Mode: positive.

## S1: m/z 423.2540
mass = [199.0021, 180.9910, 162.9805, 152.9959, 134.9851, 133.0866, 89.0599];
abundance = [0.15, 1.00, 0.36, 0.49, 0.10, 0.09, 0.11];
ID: Best ion formula, uncertain: C20H40O7P+. This scan alone may not settle the call. Estimated probability 0.72. It comes off at 7.5 min.
Ranked candidates for C20H39O7P [M+H]+: dibutyl 2-dibutoxyphosphorylbutanedioate, CCCCOC(=O)CC(C(=O)OCCCC)P(=O)(OCCCC)OCCCC: 0.33; none of these: 0.67
Annotated peaks: 89.0599 C4H9O2+; 133.0866 C6H13O3+; 134.9851 C3H4O4P+; 152.9959 C3H6O5P+; 162.9805 C4H4O5P+; 180.9910 C4H6O6P+

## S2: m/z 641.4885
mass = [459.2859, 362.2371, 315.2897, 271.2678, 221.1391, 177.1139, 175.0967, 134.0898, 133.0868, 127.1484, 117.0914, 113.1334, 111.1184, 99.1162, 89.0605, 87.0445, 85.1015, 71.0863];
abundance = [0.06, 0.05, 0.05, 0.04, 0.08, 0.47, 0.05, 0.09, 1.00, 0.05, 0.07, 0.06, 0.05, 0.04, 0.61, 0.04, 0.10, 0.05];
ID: Likely formula C33H68O11 ([M+H]+, ion C33H69O11+). Likely class: Organooxygen compounds. This scan alone may not settle the call. Estimated probability 0.82. It comes off at 7.3 min.
Ranked candidates for C33H68O11 [M+H]+: C13-Alcohol-10-ethoxylate, CCCCCCCCCCCCCOCCOCCOCCOCCOCCOCCOCCOCCOCCOCCO: 0.27; none of these: 0.73
Annotated peaks: 71.0863 C5H11+; 85.1015 C6H13+; 87.0445 C4H7O2+; 89.0605 C4H9O2+; 99.1162 C7H15+; 111.1184 C8H15+; 113.1334 C8H17+; 117.0914 C6H13O2+; 127.1484 C9H19+; 133.0868 C6H13O3+; 175.0967 C8H15O4+; 177.1139 C8H17O4+; 221.1391 C10H21O5+; 315.2897 C19H39O3+; 459.2859 C20H43O11+

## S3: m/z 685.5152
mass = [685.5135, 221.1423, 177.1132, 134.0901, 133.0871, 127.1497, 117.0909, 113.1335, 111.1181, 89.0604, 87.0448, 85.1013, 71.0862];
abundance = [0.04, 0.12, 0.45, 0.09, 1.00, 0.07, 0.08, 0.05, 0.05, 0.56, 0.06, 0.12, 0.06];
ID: [M+H]+ of C35H72O12; a weak lead is CCCCCCCCCCCCCOCCOCCOCCOCCOCCOCCOCCOCCOCCOCCOCCO or something close to it. Estimated probability 0.50. It comes off at 7.3 min.
Ranked candidates for C35H72O12 [M+H]+: CCCCCCCCCCCCCOCCOCCOCCOCCOCCOCCOCCOCCOCCOCCOCCO: 0.42; CC(C)CCCCCCCCCCOCCOCCOCCOCCOCCOCCOCCOCCOCCOCCOCCO: 0.05; none of these: 0.53
Annotated peaks: 71.0862 C5H11+; 85.1013 C6H13+; 87.0448 C4H7O2+; 89.0604 C4H9O2+; 111.1181 C8H15+; 113.1335 C8H17+; 117.0909 C6H13O2+; 127.1497 C9H19+; 133.0871 C6H13O3+; 177.1132 C8H17O4+; 685.5135 precursor

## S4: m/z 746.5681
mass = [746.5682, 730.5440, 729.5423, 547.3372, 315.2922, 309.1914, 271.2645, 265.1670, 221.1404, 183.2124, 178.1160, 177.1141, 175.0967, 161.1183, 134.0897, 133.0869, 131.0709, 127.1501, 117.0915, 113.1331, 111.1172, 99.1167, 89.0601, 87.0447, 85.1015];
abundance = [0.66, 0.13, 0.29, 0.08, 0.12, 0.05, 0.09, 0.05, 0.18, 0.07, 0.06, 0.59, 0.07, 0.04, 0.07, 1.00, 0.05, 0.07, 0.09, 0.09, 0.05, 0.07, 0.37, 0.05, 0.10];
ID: Best ion formula, uncertain: C37H80NO13+. This scan alone may not settle the call. Estimated probability 0.57. It comes off at 7.2 min.
Ranked candidates for C37H76O13 [M+NH4]+: CCCCCCCCCCCCCOCCOCCOCCOCCOCCOCCOCCOCCOCCOCCOCCOCCO: 0.24; none of these: 0.76
Annotated peaks: 85.1015 C6H13+; 87.0447 C4H7O2+; 89.0601 C4H9O2+; 99.1167 C7H15+; 111.1172 C8H15+; 113.1331 C8H17+; 117.0915 C6H13O2+; 127.1501 C9H19+; 131.0709 C6H11O3+; 133.0869 C6H13O3+; 161.1183 C8H17O3+; 175.0967 C8H15O4+; 177.1141 C8H17O4+; 183.2124 C13H27+; 221.1404 C10H21O5+; 265.1670 C12H25O6+; 271.2645 C17H35O2+; 309.1914 C14H29O7+; 315.2922 C19H39O3+; 547.3372 C24H51O13+; 729.5423 C37H77O13+; 746.5682 precursor

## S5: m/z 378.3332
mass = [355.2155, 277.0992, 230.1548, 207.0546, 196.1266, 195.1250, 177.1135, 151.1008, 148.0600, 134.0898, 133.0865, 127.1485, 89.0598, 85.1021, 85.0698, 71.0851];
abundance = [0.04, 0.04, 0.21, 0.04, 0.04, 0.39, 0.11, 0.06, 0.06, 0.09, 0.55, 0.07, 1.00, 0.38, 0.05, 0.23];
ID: Low-mass fragments fit 127.1485 C9H19+, 89.0598 C4H9O2+, 85.1021 C6H13+, 71.0851 C5H11+. Formula: undetermined. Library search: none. It comes off at 7.4 min.

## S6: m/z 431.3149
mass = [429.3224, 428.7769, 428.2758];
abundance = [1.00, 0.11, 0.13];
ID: Best ion formula, uncertain: C25H44NaO4+. Another ion of the same compound would help confirm this. Much of the strong signal is not assigned to this ion. It comes off at 7.4 min.

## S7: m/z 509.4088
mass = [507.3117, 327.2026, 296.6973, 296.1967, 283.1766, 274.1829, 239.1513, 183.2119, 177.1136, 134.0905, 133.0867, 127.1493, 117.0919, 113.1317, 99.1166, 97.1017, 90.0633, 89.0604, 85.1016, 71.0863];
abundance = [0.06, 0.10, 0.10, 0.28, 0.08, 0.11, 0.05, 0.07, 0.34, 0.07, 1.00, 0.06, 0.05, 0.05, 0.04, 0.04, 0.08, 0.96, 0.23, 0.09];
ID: Likely formula C27H56O8 ([M+H]+, ion C27H57O8+). This scan alone may not settle the call. Estimated probability 0.81. It comes off at 7.5 min.
Ranked candidates for C27H56O8 [M+H]+: CCCCCCCCCCCCCOCCOCCOCCOCCOCCOCCOCCO: 0.10; CC(C)CCCCCCCCCCOCCOCCOCCOCCOCCOCCOCCO: 0.08; none of these: 0.82
Annotated peaks: 71.0863 C5H11+; 85.1016 C6H13+; 97.1017 C7H13+; 99.1166 C7H15+; 113.1317 C8H17+; 117.0919 C6H13O2+; 127.1493 C9H19+; 183.2119 C13H27+; 239.1513 C10H23O6+; 283.1766 C12H27O7+; 327.2026 C14H31O8+

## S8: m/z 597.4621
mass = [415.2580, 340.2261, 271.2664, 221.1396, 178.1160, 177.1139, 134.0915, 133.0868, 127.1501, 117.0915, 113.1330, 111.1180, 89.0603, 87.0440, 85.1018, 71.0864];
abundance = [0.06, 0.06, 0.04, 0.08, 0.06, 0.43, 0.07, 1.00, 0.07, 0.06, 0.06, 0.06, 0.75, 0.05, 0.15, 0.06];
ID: Likely formula C31H64O10 ([M+H]+, ion C31H65O10+). This scan alone may not settle the call. Estimated probability 0.89. It comes off at 7.3 min.
Ranked candidates for C31H64O10 [M+H]+: CCCCCCCCCCCCCOCCOCCOCCOCCOCCOCCOCCOCCOCCO: 0.21; CC(C)CCCCCCCCCCOCCOCCOCCOCCOCCOCCOCCOCCOCCO: 0.03; CCCCCCCCCCC(C)COCCOCCOCCOCCOCCOCCOCCOCCOCCO: 0.03; none of these: 0.73
Annotated peaks: 71.0864 C5H11+; 85.1018 C6H13+; 87.0440 C4H7O2+; 89.0603 C4H9O2+; 111.1180 C8H15+; 113.1330 C8H17+; 117.0915 C6H13O2+; 127.1501 C9H19+; 133.0868 C6H13O3+; 177.1139 C8H17O4+; 221.1396 C10H21O5+; 271.2664 C17H35O2+; 415.2580 C18H39O10+

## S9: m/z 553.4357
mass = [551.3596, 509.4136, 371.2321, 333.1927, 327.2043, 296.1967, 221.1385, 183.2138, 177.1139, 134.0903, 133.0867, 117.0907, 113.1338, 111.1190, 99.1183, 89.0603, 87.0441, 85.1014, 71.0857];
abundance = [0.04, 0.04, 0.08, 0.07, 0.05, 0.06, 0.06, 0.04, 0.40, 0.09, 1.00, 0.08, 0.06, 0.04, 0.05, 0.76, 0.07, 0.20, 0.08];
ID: Likely formula C29H60O9 ([M+H]+, ion C29H61O9+). This scan alone may not settle the call. Estimated probability 0.85. It comes off at 7.3 min.
Ranked candidates for C29H60O9 [M+H]+: CCCCCCCCCCCCCOCCOCCOCCOCCOCCOCCOCCOCCO: 0.19; none of these: 0.81
Annotated peaks: 71.0857 C5H11+; 85.1014 C6H13+; 87.0441 C4H7O2+; 89.0603 C4H9O2+; 99.1183 C7H15+; 113.1338 C8H17+; 117.0907 C6H13O2+; 133.0867 C6H13O3+; 177.1139 C8H17O4+; 221.1385 C10H21O5+; 327.2043 C14H31O8+; 371.2321 C16H35O9+

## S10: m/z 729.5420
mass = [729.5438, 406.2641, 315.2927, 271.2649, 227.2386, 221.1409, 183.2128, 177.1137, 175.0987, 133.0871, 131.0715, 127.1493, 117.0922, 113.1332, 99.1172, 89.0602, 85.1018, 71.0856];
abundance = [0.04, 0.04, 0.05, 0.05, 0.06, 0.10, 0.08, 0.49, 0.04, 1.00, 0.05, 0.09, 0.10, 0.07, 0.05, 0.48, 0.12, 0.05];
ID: Best ion formula, uncertain: C37H77O13+. Another ion of the same compound would help confirm this. Estimated probability 0.76. It comes off at 7.3 min.
Annotated peaks: 71.0856 C5H11+; 85.1018 C6H13+; 89.0602 C4H9O2+; 99.1172 C7H15+; 113.1332 C8H17+; 117.0922 C6H13O2+; 127.1493 C9H19+; 131.0715 C6H11O3+; 133.0871 C6H13O3+; 175.0987 C8H15O4+; 177.1137 C8H17O4+; 183.2128 C13H27+; 221.1409 C10H21O5+; 227.2386 C15H31O+; 271.2649 C17H35O2+; 315.2927 C19H39O3+; 729.5438 precursor

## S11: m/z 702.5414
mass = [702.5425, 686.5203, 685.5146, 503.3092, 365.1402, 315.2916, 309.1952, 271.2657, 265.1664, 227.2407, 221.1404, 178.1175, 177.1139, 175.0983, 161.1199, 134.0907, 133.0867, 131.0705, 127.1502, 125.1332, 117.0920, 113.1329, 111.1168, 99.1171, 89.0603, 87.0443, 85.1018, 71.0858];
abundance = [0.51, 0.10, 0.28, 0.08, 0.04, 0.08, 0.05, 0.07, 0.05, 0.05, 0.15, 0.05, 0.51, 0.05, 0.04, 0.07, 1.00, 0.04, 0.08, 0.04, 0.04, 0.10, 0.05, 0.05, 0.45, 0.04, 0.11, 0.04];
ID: [M+NH4]+ of C35H72O12; a weak lead is CCCCCCCCCCCCCOCCOCCOCCOCCOCCOCCOCCOCCOCCOCCOCCO or something close to it. This scan alone may not settle the call. Estimated probability 0.51. It comes off at 7.2 min.
Ranked candidates for C35H72O12 [M+NH4]+: CCCCCCCCCCCCCOCCOCCOCCOCCOCCOCCOCCOCCOCCOCCOCCO: 0.37; CC(C)CCCCCCCCCCOCCOCCOCCOCCOCCOCCOCCOCCOCCOCCOCCO: 0.06; none of these: 0.57
Annotated peaks: 71.0858 C5H11+; 85.1018 C6H13+; 87.0443 C4H7O2+; 89.0603 C4H9O2+; 99.1171 C7H15+; 111.1168 C8H15+; 113.1329 C8H17+; 117.0920 C6H13O2+; 125.1332 C9H17+; 127.1502 C9H19+; 131.0705 C6H11O3+; 133.0867 C6H13O3+; 175.0983 C8H15O4+; 177.1139 C8H17O4+; 221.1404 C10H21O5+; 265.1664 C12H25O6+; 271.2657 C17H35O2+; 315.2916 C19H39O3+; 503.3092 C22H47O12+; 685.5146 C35H73O12+; 702.5425 precursor

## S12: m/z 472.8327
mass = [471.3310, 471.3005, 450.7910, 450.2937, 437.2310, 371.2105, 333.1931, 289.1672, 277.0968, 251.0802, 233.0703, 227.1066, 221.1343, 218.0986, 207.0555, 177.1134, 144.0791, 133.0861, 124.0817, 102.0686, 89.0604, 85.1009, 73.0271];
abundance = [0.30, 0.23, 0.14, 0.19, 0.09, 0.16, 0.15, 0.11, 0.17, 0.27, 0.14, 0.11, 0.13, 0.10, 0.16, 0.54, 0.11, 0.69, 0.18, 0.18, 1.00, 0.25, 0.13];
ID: Low-mass fragments fit 89.0604 C4H9O2+, 85.1009 C6H13+, 73.0271 C3H5O2+. Formula: undetermined. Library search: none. It comes off at 7.2 min.

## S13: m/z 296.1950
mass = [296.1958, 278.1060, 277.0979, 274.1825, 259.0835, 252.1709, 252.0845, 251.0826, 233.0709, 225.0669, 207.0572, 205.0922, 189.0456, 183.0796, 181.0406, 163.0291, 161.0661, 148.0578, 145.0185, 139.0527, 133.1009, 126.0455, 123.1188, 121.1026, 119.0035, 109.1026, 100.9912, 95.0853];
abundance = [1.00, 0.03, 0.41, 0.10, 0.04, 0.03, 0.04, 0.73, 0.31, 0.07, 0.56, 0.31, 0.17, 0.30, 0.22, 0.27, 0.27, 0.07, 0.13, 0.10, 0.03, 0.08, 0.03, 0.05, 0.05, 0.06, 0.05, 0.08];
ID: Low-mass fragments fit 121.1026 C9H13+, 109.1026 C8H13+. Formula: undetermined. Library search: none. It comes off at 7.5 min.

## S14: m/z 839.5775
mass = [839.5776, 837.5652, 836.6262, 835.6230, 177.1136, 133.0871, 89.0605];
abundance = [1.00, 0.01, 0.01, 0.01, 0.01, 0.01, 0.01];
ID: Best ion formula, uncertain: C41H84NaO15+. This scan alone may not settle the call. Estimated probability 0.63. It comes off at 7.2 min.
Ranked candidates for C41H84O15 [M+Na]+: CCCCCCCCCCCCCOCCOCCOCCOCCOCCOCCOCCOCCOCCOCCOCCOCCOCCOCCO: 0.25; CC(C)CCCCCCCCCCOCCOCCOCCOCCOCCOCCOCCOCCOCCOCCOCCOCCOCCOCCO: 0.03; none of these: 0.72
Annotated peaks: 89.0605 C4H9O2+; 133.0871 C6H13O3+; 177.1136 C8H17O4+; 839.5776 precursor

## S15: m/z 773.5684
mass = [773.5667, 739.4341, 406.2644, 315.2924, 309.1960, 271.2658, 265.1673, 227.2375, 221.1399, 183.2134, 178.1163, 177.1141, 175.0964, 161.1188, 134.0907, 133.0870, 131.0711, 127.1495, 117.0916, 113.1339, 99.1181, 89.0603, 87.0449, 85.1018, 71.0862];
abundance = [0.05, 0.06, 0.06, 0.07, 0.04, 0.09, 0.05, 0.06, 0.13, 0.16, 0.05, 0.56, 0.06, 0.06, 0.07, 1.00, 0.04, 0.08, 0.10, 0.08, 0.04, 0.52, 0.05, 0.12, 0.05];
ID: Best ion formula, uncertain: C39H81O14+. Another ion of the same compound would help confirm this. Estimated probability 0.63. It comes off at 7.4 min.
Annotated peaks: 71.0862 C5H11+; 85.1018 C6H13+; 87.0449 C4H7O2+; 89.0603 C4H9O2+; 99.1181 C7H15+; 113.1339 C8H17+; 117.0916 C6H13O2+; 127.1495 C9H19+; 131.0711 C6H11O3+; 133.0870 C6H13O3+; 161.1188 C8H17O3+; 175.0964 C8H15O4+; 177.1141 C8H17O4+; 221.1399 C10H21O5+; 227.2375 C15H31O+; 265.1673 C12H25O6+; 271.2658 C17H35O2+; 315.2924 C19H39O3+; 773.5667 precursor

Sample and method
Organism: Homo sapiens
Instrument: maXis
Preparation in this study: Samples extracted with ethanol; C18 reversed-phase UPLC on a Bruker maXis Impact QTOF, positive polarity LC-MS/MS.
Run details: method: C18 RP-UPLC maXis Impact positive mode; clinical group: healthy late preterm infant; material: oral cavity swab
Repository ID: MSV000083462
